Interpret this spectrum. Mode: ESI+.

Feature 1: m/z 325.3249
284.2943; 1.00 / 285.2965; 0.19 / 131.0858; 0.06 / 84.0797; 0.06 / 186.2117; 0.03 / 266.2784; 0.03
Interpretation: Low-mass fragments fit 84.0797 C5H10N+. Elutes at 8.5 min.

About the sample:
Species: Homo sapiens
MS platform: maXis impact HD
Study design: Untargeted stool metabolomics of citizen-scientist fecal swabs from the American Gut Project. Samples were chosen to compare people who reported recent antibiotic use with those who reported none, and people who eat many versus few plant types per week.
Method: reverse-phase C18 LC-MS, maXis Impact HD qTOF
Material: stool (fecal swab)
Extract: 90% ethanol-water
Dataset: American Gut Phase 1 - Metabolomics
